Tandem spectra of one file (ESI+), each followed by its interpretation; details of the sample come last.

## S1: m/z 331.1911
59.0497|7 C3H7O+, 109.1016|7 C8H13+, 113.9641|6, 126.0225|9, 145.0654|7 C10H9O+ loss of C10H18O3, 165.0365|9, 165.1278|100 C11H17O+ loss of C9H10O3, 166.1314|6, 203.1076|77 C13H15O2+ loss of C7H12O2, 204.1108|8, 215.1072|5 C14H15O2+ loss of C6H12O2, 244.8895|7, 266.8737|8, 285.1856|6 C19H25O2+ loss of CH2O2, 291.0126|6, 313.1810|9 C20H25O3+ loss of H2O, 315.1961|8, 331.1909|70 C20H27O4+ precursor
Annotation: [M+H]+ of C20H26O4; best candidate, uncertain: 15-Hydroxy-7-oxodehydroabietic acid, CC(C)(O)c1ccc2c(c1)C(=O)CC1C(C)(C(=O)O)CCCC21C. Confidence 0.63. Retention 237 s.
Candidates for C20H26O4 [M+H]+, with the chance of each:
- 15-Hydroxy-7-oxodehydroabietic acid, CC(C)(O)c1ccc2c(c1)C(=O)CC1C(C)(C(=O)O)CCCC21C, p=63%
- CC(C)c1cc2c(cc1O)C(=O)CC1C(C)(C(=O)O)CCCC21C, p=4%
- something else, p=33%

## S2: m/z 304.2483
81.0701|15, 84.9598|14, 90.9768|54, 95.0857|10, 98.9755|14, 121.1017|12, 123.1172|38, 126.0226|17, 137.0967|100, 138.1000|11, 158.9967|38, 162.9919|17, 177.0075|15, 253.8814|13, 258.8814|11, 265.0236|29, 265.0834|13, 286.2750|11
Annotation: Low-mass fragments fit 95.0857 C7H11+, 81.0701 C6H9+. No formula scored well. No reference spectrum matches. Retention 192 s.

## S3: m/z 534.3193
60.0813|2, 69.0703|1, 81.0702|1, 83.0858|1, 86.0967|18 C5H12N+, 95.0857|1, 97.1014|1, 104.1073|100 C5H14NO+, 105.1107|5, 146.9823|20 C2H5NaO4P+, 176.9929|1, 184.0741|17, 351.2513|7 C19H36NaO4+ loss of C5H14NO4P, 352.2551|1, 475.2440|25 C21H41NaO8P+ loss of C3H9N, 476.2474|8, 534.3194|6 C24H50NNaO8P+ precursor
Annotation: Tentatively the lipid LPC 16:0;O (C24H50NO8P, [M+Na]+). Confidence 0.97. Retention 242 s.

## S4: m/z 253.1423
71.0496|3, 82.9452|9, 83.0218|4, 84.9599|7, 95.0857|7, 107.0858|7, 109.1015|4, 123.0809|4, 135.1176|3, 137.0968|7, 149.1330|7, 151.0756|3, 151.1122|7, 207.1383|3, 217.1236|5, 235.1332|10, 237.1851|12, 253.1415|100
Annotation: Low-mass fragments fit 149.1330 C11H17+, 137.0968 C9H13O+, 135.1176 C10H15+, 109.1015 C8H13+, 107.0858 C8H11+, 95.0857 C7H11+, 71.0496 C4H7O+. No formula scored well. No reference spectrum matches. Retention 213 s.

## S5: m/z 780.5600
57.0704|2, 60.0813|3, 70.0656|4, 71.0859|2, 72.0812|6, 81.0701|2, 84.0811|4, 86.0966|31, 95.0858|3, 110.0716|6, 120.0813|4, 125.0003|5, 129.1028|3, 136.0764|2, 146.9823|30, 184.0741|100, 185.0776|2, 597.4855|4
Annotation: Low-mass fragments fit 86.0966 C5H12N+, 72.0812 C4H10N+. No formula scored well. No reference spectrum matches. Retention 245 s.

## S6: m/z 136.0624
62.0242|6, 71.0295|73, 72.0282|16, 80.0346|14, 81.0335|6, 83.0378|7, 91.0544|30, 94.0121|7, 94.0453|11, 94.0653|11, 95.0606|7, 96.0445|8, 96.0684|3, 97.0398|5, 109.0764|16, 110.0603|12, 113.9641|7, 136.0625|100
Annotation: Best ion formula, uncertain: C5H6N5+. A better scan would help confirm this. Retention 208 s.

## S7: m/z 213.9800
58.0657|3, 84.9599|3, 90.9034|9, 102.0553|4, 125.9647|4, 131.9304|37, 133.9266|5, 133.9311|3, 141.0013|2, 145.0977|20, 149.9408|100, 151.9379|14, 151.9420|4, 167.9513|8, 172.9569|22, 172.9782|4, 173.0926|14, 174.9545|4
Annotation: Likely inorganic or metal-containing ion. Confidence 0.80. Retention 258 s.

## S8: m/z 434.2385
123.1173|2, 135.0811|10 C9H11O+, 177.1280|1, 181.0865|100 C10H13O3+, 182.0899|11, 202.1084|2, 237.1490|38 C14H21O3+ loss of C6H15NO6, 238.1525|6
Annotation: C20H36NO9+; most likely C20H32O9 as [M+NH4]+. No structure assigned. Confidence 0.74. Retention 199 s.

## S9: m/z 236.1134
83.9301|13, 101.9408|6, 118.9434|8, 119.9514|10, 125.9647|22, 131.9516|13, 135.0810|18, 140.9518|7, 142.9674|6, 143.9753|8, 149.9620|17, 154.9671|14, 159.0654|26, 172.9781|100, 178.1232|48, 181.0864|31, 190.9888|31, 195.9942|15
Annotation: Ion formula C9H18NO6+; adduct and structure open. Much of the strong signal is not assigned to this ion. Retention 246 s.

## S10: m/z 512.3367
60.0813|5 C3H10N+, 86.0966|18 C5H12N+, 104.1072|89 C5H14NO+, 105.1107|5, 125.0004|6 C2H6O4P+, 184.0741|100 C5H15NO4P+, 185.0774|6, 311.2595|1, 494.3243|4 C24H49NO7P+ loss of H2O, 495.3287|2, 512.3373|12 C24H51NO8P+ precursor
Annotation: Tentatively the lipid LPC 16:0;O (C24H50NO8P, [M+H]+). Confidence 0.99. Retention 249 s.

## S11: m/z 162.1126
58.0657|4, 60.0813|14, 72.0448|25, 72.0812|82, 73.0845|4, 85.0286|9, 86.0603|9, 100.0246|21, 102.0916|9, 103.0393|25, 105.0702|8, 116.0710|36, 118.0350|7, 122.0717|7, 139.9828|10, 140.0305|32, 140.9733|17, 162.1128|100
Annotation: Precursor loses C2H6O to 116.0710, C3H9N to 103.0393, C2H4O2 to 102.0916. Low-mass fragments fit 116.0710 C5H10NO2+, 103.0393 C4H7O3+, 86.0603 C4H8NO+, 72.0812 C4H10N+, 72.0448 C3H6NO+, 60.0813 C3H10N+. No formula scored well. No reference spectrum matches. Retention 257 s.

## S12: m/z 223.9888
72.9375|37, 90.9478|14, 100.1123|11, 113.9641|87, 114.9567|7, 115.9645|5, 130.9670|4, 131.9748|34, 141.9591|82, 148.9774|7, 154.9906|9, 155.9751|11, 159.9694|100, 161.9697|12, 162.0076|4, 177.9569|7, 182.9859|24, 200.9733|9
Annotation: Likely inorganic or metal-containing ion. Confidence 0.80. Retention 251 s.

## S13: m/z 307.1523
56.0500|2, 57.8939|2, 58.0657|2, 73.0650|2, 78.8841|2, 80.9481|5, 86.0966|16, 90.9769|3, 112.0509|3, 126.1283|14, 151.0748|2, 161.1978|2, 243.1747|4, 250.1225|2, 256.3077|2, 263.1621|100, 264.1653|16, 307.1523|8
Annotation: Precursor loses CO2 to 263.1621. Low-mass fragments fit 126.1283 C8H16N+, 86.0966 C5H12N+. Commonly read as 86.0966 (leucine or isoleucine immonium), though other structures fit. No formula scored well. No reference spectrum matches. Retention 231 s.

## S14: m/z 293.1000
58.0657|32 C3H8N+, 74.0604|3, 80.9480|2, 84.0810|13 C5H10N+, 86.0602|7 C4H8NO+, 88.0395|6 C3H6NO2+, 102.0552|3, 114.0554|7 C5H8NO2+ loss of C5H9NO6, 132.0661|63 C5H10NO3+ loss of C5H7NO5, 133.0695|4, 160.0607|100 C6H10NO4+ loss of C4H7NO4, 161.0640|7, 216.0937|2, 231.1172|3, 247.0930|2, 276.1751|34, 277.1789|2, 293.0986|9 C10H17N2O8+ precursor
Annotation: [M+H]+ of C10H16N2O8; best candidate, uncertain: EDTA, O=C(O)CN(CCN(CC(=O)O)CC(=O)O)CC(=O)O. Likely class: Carboxylic acids and derivatives. Confidence 0.66. Retention 202 s.
Candidates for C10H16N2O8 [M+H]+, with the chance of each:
- EDTA, O=C(O)CN(CCN(CC(=O)O)CC(=O)O)CC(=O)O, p=66%
- something else, p=34%

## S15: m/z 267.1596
81.0702|18 C6H9+ loss of C9H14O4, 95.0857|18 C7H11+ loss of C8H12O4, 105.0702|17 C8H9+ loss of C7H14O4, 113.0600|15 C6H9O2+ loss of C9H14O2, 119.0861|34 C9H11+ loss of C6H12O4, 136.0625|14, 137.0968|19 C9H13O+ loss of C6H10O3, 147.1173|35 C11H15+ loss of C4H8O4, 175.0760|19, 175.1120|23 C12H15O+ loss of C3H8O3, 179.0946|63, 179.1073|18 C11H15O2+ loss of C4H8O2, 180.0979|26, 203.1438|25 C14H19O+ loss of CH2O2 + H2O, 209.1178|100 C12H17O3+ loss of C3H6O, 231.1384|80 C15H19O2+ loss of 2 H2O, 232.1419|17, 249.1488|80 C15H21O3+ loss of H2O
Annotation: C15H23O4+; most likely C15H22O4 as [M+H]+. No structure assigned. Confidence 0.77. Retention 230 s.

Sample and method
Species: Mus musculus
Mass spectrometer: Q Exactive
Preparation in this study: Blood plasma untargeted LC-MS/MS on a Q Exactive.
Material: blood plasma
Time: 10 weeks
Data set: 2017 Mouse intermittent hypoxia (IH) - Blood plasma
